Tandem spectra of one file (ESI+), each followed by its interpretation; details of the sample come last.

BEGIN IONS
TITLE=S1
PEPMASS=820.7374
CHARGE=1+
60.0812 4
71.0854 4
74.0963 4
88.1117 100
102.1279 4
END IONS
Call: Best ion formula, uncertain: C51H98NO6+. (p = 0.58). Retention 23.3 min. Collision energy 30.

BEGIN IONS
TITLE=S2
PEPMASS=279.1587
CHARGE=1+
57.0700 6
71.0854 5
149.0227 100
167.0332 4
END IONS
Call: [M+H]+ of C16H22O4; best candidate, uncertain: MEHP, CCCCC(CC)COC(=O)c1ccccc1C(=O)O. (p = 0.66). Retention 23.3 min. Collision energy 30.
Possible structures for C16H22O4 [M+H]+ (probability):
MEHP, CCCCC(CC)COC(=O)c1ccccc1C(=O)O 0.66
Octyl hydrogen phthalate, CCCCCCCCOC(=O)c1ccccc1C(=O)O 0.04
not listed 0.30
Fragment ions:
57.0700 C4H9+
71.0854 C5H11+
149.0227 C8H5O3+

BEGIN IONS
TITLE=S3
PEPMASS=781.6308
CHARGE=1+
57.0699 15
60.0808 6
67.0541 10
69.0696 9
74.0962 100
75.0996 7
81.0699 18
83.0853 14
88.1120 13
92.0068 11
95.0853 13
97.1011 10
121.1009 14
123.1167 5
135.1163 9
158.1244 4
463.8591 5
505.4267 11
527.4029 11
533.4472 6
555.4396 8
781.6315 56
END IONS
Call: The ion is C48H86NaO6+. Retention 23.3 min. Collision energy 30.

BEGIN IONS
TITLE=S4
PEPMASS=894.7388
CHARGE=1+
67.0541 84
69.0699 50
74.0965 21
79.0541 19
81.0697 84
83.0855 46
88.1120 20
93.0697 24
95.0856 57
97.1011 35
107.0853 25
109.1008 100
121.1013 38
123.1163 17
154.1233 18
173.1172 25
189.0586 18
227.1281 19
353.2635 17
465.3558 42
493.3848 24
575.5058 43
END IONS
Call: Fragments with one fitting formula: 173.1172 C9H17O3+, 123.1163 C9H15+, 121.1013 C9H13+, 109.1008 C8H13+, 107.0853 C8H11+, 97.1011 C7H13+, 95.0856 C7H11+, 93.0697 C7H9+, 88.1120 C5H14N+, 83.0855 C6H11+, 81.0697 C6H9+, 79.0541 C6H7+, 74.0965 C4H12N+, 69.0699 C5H9+, 67.0541 C5H7+. No confident formula. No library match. Retention 23.3 min. Collision energy 30.

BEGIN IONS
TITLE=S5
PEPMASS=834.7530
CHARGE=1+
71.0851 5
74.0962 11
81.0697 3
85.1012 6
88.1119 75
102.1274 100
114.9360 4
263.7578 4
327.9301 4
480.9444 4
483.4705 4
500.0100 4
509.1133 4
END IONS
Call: Best ion formula, uncertain: C52H100NO6+. (p = 0.73). Retention 23.3 min. Collision energy 30.
Fragment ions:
71.0851 C5H11+
85.1012 C6H13+

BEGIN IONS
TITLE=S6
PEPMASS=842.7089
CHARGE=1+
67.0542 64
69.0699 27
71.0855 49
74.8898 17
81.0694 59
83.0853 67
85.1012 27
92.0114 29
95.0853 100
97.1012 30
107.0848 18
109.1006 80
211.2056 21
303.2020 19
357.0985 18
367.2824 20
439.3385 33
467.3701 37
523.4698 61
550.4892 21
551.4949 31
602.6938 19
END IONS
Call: Fragments with one fitting formula: 109.1006 C8H13+, 107.0848 C8H11+, 97.1012 C7H13+, 95.0853 C7H11+, 85.1012 C6H13+, 83.0853 C6H11+, 81.0694 C6H9+, 71.0855 C5H11+, 69.0699 C5H9+, 67.0542 C5H7+. No confident formula. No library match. Retention 23.3 min. Collision energy 30.

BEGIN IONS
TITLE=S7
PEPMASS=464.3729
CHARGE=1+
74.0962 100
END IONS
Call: Best ion formula, uncertain: C28H50NO4+. (p = 0.78). Retention 23.3 min. Collision energy 30.
Fragment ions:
74.0962 C4H12N+

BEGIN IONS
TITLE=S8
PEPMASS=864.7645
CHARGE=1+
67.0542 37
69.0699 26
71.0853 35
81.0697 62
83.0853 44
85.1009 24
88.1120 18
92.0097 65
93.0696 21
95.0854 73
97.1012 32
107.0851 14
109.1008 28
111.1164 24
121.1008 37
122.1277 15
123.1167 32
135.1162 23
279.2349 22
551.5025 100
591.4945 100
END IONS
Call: Ion C53H102NO7+, likely [M+NH4]+ of C53H98O7; structure open. Class: Glycerolipids. (p = 0.82). Retention 23.3 min. Collision energy 30.
Fragment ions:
67.0542 C5H7+
69.0699 C5H9+
71.0853 C5H11+
81.0697 C6H9+
83.0853 C6H11+
85.1009 C6H13+
93.0696 C7H9+
95.0854 C7H11+
97.1012 C7H13+
107.0851 C8H11+
109.1008 C8H13+
111.1164 C8H15+
121.1008 C9H13+
123.1167 C9H15+
135.1162 C10H15+
551.5025 C35H67O4+

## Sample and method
Organism or sample type: Mus musculus
Instrument: Thermo Q Exactive Orbitrap
Sample: genotype: wild type; dose: 100 uM; time: 96 h; treatment: branched-chain fatty acid mix (iso-FA 16:0, iso-FA 17:0, anteiso-FA 17:0); strain: 3T3-L1; material: differentiated adipocytes (cultured cells)
Dataset: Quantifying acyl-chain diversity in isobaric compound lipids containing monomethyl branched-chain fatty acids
